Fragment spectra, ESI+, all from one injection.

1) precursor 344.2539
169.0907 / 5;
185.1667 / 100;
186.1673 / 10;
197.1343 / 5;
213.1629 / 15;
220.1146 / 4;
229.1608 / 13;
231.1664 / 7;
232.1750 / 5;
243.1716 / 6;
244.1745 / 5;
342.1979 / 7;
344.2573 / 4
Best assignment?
Best ion formula, uncertain: C17H34N3O4+. Estimated probability 0.60. RT 3.2 min.
Assigned peaks: m/z 185.1667 C10H21N2O+ | m/z 197.1343 C15H17+ | m/z 229.1608 C16H21O+ | m/z 243.1716 C12H23N2O3+ | m/z 344.2573 C17H34N3O4+ precursor
Ranked candidates for C17H33N3O4 [M+H]+: Val-Ile-Ile, CCC(C)C(NC(=O)C(NC(=O)C(N)C(C)C)C(C)CC)C(=O)O, p=0.06 | Ile-Val-Leu, CCC(C)C(N)C(=O)NC(C(=O)NC(CC(C)C)C(=O)O)C(C)C, p=0.06 | Ile-Val-Ile, CCC(C)C(N)C(=O)NC(C(=O)NC(C(=O)O)C(C)CC)C(C)C, p=0.06 | Val-Ile-Leu, CCC(C)C(NC(=O)C(N)C(C)C)C(=O)NC(CC(C)C)C(=O)O, p=0.05 | Leu-Val-Ile, CCC(C)C(NC(=O)C(NC(=O)C(N)CC(C)C)C(C)C)C(=O)O, p=0.03 | not listed, p=0.74

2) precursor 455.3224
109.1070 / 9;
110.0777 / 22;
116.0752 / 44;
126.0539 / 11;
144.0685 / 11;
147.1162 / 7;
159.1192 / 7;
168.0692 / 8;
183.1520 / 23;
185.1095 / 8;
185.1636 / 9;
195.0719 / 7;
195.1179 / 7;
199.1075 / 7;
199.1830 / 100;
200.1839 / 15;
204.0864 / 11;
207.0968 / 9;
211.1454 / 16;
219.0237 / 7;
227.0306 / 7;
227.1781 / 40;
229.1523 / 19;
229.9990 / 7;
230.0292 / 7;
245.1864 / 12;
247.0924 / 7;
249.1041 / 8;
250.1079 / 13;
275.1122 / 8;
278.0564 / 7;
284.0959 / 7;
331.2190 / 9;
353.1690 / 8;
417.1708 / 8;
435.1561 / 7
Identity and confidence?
Best ion formula, uncertain: C23H43N4O5+. Estimated probability 0.58. RT 3.5 min.
Assigned peaks: m/z 126.0539 C4H6N4O+• | m/z 144.0685 C9H8N2+• | m/z 185.1095 C12H13N2+ | m/z 195.1179 C15H15+ | m/z 199.1075 C9H15N2O3+ | m/z 199.1830 C11H23N2O+ | m/z 211.1454 C11H19N2O2+ | m/z 227.1781 C12H23N2O2+ | m/z 245.1864 C12H25N2O3+ | m/z 249.1041 C16H13N2O+ | m/z 250.1079 C13H16NO4+
Ranked candidates for C23H42N4O5 [M+H]+: Ile-Ile-Ile-Pro, CCC(C)C(N)C(=O)NC(C(=O)NC(C(=O)N1CCCC1C(=O)O)C(C)CC)C(C)CC, p=0.15 | CC(C)CC(N)C(=O)NC(CC(C)C)C(=O)NC(CC(C)C)C(=O)N1CCCC1C(=O)O, p=0.04 | not listed, p=0.81

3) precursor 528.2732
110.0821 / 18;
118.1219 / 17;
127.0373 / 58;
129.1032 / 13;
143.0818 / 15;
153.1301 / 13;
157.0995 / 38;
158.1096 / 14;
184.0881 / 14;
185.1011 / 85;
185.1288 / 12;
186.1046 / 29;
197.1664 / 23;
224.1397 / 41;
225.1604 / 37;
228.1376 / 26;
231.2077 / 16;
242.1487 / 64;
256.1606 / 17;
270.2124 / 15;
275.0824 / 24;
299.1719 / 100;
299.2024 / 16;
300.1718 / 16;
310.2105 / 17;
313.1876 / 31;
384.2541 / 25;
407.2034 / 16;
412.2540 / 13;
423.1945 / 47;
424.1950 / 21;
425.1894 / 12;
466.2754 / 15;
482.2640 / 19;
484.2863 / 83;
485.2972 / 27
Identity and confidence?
Losses from the precursor: CO2 to 484.2863. Small ions: 143.0818 C6H11N2O2+. RT 3.6 min.

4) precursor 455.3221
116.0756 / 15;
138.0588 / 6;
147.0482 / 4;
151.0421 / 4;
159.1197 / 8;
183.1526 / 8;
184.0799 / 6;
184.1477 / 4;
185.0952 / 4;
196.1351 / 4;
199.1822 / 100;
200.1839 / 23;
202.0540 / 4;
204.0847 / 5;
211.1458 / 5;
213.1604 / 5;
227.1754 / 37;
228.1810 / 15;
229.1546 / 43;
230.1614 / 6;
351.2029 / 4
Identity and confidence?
Best ion formula, uncertain: C23H43N4O5+. Estimated probability 0.60. RT 3.5 min.
Assigned peaks: m/z 196.1351 C11H18NO2+ | m/z 199.1822 C11H23N2O+ | m/z 211.1458 C11H19N2O2+ | m/z 213.1604 C11H21N2O2+ | m/z 227.1754 C12H23N2O2+ | m/z 229.1546 C11H21N2O3+
Ranked candidates for C23H42N4O5 [M+H]+: Ile-Ile-Ile-Pro, CCC(C)C(N)C(=O)NC(C(=O)NC(C(=O)N1CCCC1C(=O)O)C(C)CC)C(C)CC, p=0.20 | CC(C)CC(N)C(=O)NC(CC(C)C)C(=O)NC(CC(C)C)C(=O)N1CCCC1C(=O)O, p=0.05 | not listed, p=0.75

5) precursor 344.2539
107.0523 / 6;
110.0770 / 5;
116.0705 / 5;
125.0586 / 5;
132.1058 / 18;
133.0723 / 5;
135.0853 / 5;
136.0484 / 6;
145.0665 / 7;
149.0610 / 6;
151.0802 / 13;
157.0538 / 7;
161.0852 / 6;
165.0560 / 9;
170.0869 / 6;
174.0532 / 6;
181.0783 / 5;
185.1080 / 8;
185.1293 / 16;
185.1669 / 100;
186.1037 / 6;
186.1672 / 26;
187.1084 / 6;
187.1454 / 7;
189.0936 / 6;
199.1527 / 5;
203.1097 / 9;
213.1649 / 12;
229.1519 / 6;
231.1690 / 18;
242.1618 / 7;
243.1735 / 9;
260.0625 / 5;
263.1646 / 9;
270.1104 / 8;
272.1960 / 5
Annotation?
Best ion formula, uncertain: C17H34N3O4+. Estimated probability 0.84. RT 3.2 min.
Assigned peaks: m/z 116.0705 C5H10NO2+ | m/z 145.0665 C10H9O+ | m/z 149.0610 C9H9O2+ | m/z 165.0560 C9H9O3+ | m/z 174.0532 C5H8N3O4+ | m/z 185.1080 C12H13N2+ | m/z 185.1293 C9H17N2O2+ | m/z 185.1669 C10H21N2O+ | m/z 186.1037 C11H12N3+ | m/z 187.1084 C8H15N2O3+ | m/z 187.1454 C9H19N2O2+ | m/z 189.0936 C12H13O2+ | m/z 213.1649 C16H21+ | m/z 243.1735 C12H23N2O3+
Ranked candidates for C17H33N3O4 [M+H]+: Val-Ile-Ile, CCC(C)C(NC(=O)C(NC(=O)C(N)C(C)C)C(C)CC)C(=O)O, p=0.14 | Ile-Val-Ile, CCC(C)C(N)C(=O)NC(C(=O)NC(C(=O)O)C(C)CC)C(C)C, p=0.09 | Leu-Val-Leu, CC(C)CC(N)C(=O)NC(C(=O)NC(CC(C)C)C(=O)O)C(C)C, p=0.06 | Ile-Val-Leu, CCC(C)C(N)C(=O)NC(C(=O)NC(CC(C)C)C(=O)O)C(C)C, p=0.06 | Val-Ile-Leu, CCC(C)C(NC(=O)C(N)C(C)C)C(=O)NC(CC(C)C)C(=O)O, p=0.05 | not listed, p=0.60

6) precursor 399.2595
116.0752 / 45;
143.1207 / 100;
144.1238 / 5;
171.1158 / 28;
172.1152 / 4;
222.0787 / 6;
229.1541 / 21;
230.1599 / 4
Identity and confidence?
C19H35N4O5+; most likely C19H34N4O5 as [M+H]+. No structure assigned. Much of the strong signal is not assigned to this ion. RT 3.2 min.

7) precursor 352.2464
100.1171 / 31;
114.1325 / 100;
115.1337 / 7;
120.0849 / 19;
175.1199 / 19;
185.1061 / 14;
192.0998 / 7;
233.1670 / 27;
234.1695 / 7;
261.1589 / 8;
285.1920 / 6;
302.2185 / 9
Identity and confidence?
Best ion formula, uncertain: C20H34NO4+. Much of the strong signal is not assigned to this ion. RT 3.6 min.

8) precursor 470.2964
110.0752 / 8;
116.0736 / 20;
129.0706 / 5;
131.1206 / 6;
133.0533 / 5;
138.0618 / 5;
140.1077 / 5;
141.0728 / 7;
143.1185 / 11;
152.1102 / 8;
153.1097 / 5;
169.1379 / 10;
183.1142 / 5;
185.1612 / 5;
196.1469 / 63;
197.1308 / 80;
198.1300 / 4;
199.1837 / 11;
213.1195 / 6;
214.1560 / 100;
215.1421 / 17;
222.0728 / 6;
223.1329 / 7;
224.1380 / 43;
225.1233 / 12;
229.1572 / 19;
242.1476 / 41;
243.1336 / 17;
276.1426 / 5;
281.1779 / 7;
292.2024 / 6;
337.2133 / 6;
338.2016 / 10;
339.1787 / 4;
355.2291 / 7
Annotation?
Best ion formula, uncertain: C22H40N5O6+. Estimated probability 0.69. RT 3.2 min.
Assigned peaks: m/z 129.0706 C10H9+ | m/z 140.1077 C8H14NO+ | m/z 143.1185 C7H15N2O+ | m/z 183.1142 C9H15N2O2+ | m/z 197.1308 C10H17N2O2+ | m/z 198.1300 C14H16N+ | m/z 213.1195 C5H17N4O5+ | m/z 214.1560 C10H20N3O2+ | m/z 215.1421 C13H17N3+• | m/z 222.0728 C6H12N3O6+ | m/z 229.1572 C11H21N2O3+ | m/z 242.1476 C6H20N5O5+ | m/z 281.1779 C16H25O4+ | m/z 292.2024 C16H26N3O2+ | m/z 337.2133 C18H29N2O4+ | m/z 338.2016 C19H24N5O+
Ranked candidates for C22H39N5O6 [M+H]+: Gln-Leu-Leu-Pro, CC(C)CC(NC(=O)C(N)CCC(N)=O)C(=O)NC(CC(C)C)C(=O)N1CCCC1C(=O)O, p=0.17 | not listed, p=0.83

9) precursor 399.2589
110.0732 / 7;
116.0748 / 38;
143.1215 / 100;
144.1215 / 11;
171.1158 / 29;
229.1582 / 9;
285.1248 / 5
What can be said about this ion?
C19H35N4O5+; most likely C19H34N4O5 as [M+H]+. No structure assigned. Much of the strong signal is not assigned to this ion. RT 3.2 min.

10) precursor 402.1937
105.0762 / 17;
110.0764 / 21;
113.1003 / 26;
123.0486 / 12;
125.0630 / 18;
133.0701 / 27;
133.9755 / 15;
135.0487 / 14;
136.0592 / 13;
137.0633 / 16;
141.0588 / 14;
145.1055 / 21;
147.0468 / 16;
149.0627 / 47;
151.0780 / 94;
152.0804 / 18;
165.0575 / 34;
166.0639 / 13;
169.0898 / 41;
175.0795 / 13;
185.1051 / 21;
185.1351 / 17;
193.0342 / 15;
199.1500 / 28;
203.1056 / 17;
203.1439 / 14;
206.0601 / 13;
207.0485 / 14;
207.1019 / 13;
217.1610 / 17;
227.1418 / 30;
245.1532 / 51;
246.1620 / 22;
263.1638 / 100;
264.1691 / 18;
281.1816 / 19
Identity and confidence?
C19H32NO6S+; most likely C19H31NO6S as [M+H]+. No structure assigned. Estimated probability 0.78. RT 3.5 min.
Assigned peaks: m/z 123.0486 C4H11O2S+ | m/z 133.0701 C6H13OS+ | m/z 135.0487 C5H11O2S+ | m/z 137.0633 C5H13O2S+ | m/z 141.0588 C10H7N+• | m/z 145.1055 C8H17S+ | m/z 149.0627 C6H13O2S+ | m/z 165.0575 C12H7N+• | m/z 169.0898 C12H11N+• | m/z 175.0795 C8H15O2S+ | m/z 193.0342 C10H9O2S+ | m/z 199.1500 C15H19+ | m/z 203.1439 C14H19O+ | m/z 206.0601 C14H8NO+ | m/z 207.0485 C11H11O2S+ | m/z 207.1019 C12H15O3+ | m/z 217.1610 C15H21O+ | m/z 245.1532 C16H21O2+ | m/z 246.1620 C16H22O2+• | m/z 263.1638 C16H23O3+

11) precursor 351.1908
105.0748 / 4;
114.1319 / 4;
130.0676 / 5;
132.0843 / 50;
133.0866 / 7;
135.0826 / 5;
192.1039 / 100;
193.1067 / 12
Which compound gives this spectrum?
Best ion formula, uncertain: C18H27N2O5+. A better scan would help confirm this. Estimated probability 0.72. RT 3.5 min.
Assigned peaks: m/z 192.1039 C11H14NO2+

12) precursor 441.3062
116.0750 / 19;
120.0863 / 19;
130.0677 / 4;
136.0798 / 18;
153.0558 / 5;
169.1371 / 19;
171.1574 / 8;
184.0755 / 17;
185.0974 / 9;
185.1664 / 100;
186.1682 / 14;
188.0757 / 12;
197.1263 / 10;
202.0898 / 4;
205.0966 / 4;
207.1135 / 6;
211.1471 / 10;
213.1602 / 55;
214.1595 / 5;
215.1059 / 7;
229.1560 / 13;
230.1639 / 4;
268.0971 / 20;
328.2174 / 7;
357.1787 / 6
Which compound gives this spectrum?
Best ion formula, uncertain: C22H41N4O5+. The call may need more than this one scan. Estimated probability 0.62. RT 3.4 min.
Assigned peaks: m/z 153.0558 C8H9O3+ | m/z 185.0974 C13H13O+ | m/z 185.1664 C10H21N2O+ | m/z 197.1263 C5H17N4O4+ | m/z 207.1135 C11H15N2O2+ | m/z 213.1602 C11H21N2O2+ | m/z 214.1595 C15H20N+ | m/z 229.1560 C11H21N2O3+

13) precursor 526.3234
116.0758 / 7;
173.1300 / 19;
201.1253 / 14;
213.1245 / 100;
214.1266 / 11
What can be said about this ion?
Tentatively CCC(C)C(NC(=O)C(CO)NC(=O)C(N)CC(C)C)C(=O)N1CCCC1C(=O)N1CCCC1C(=O)O or a related isomer (C25H43N5O7, [M+H]+). Estimated probability 0.50. RT 3.1 min.
Assigned peaks: m/z 173.1300 C8H17N2O2+ | m/z 201.1253 C9H17N2O3+ | m/z 213.1245 C10H17N2O3+
Ranked candidates for C25H43N5O7 [M+H]+: CCC(C)C(NC(=O)C(CO)NC(=O)C(N)CC(C)C)C(=O)N1CCCC1C(=O)N1CCCC1C(=O)O, p=0.10 | not listed, p=0.90

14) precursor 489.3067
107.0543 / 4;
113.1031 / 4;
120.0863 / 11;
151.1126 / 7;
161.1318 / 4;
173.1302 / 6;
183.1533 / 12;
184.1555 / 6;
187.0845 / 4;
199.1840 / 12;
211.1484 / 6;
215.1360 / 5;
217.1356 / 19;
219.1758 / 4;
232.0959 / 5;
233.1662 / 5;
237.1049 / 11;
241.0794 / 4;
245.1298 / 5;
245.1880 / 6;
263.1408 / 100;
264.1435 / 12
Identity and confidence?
Best ion formula, uncertain: C26H41N4O5+. Estimated probability 0.58. RT 3.7 min.
Assigned peaks: m/z 151.1126 C10H15O+ | m/z 173.1302 C8H17N2O2+ | m/z 187.0845 C6H11N4O3+ | m/z 211.1484 C16H19+ | m/z 217.1356 C13H17N2O+ | m/z 219.1758 C15H23O+ | m/z 233.1662 C14H21N2O+ | m/z 237.1049 C15H13N2O+ | m/z 245.1298 C14H17N2O2+ | m/z 245.1880 C12H25N2O3+ | m/z 263.1408 C14H19N2O3+

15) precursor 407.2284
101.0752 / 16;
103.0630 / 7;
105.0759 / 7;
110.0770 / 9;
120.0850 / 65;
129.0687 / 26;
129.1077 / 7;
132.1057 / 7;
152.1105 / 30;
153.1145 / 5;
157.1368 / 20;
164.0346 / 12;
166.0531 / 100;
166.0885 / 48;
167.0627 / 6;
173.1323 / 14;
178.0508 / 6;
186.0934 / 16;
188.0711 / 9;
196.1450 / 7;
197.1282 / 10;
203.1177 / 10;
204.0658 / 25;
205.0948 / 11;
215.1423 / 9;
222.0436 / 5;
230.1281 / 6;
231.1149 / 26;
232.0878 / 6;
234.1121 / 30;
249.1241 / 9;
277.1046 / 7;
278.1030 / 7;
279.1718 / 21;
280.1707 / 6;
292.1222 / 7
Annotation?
Best ion formula, uncertain: C20H31N4O5+. Estimated probability 0.51. RT 3.1 min.
Assigned peaks: m/z 164.0346 C8H6NO3+ | m/z 166.0531 C11H6N2+• | m/z 173.1323 C13H17+ | m/z 178.0508 C9H8NO3+ | m/z 186.0934 C12H12NO+ | m/z 188.0711 C11H10NO2+ | m/z 196.1450 C10H18N3O+ | m/z 197.1282 C10H17N2O2+ | m/z 203.1177 C12H15N2O+ | m/z 204.0658 C11H10NO3+ | m/z 205.0948 C6H13N4O4+ | m/z 231.1149 C13H15N2O2+ | m/z 249.1241 C13H17N2O3+ | m/z 278.1030 C14H16NO5+ | m/z 279.1718 C15H23N2O3+ | m/z 280.1707 C19H22NO+

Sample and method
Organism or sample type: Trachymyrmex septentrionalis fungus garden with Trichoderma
Mass spectrometer: impact
Extract: dichloromethane-methanol 2:1
Material: fungus garden
Treatment: Trichoderma sp. JKS1879
Data set: Trachymyrmex septentrionalis fungus garden colonized with Trichoderma sp JKS1879 JKS1921 and JKS1884
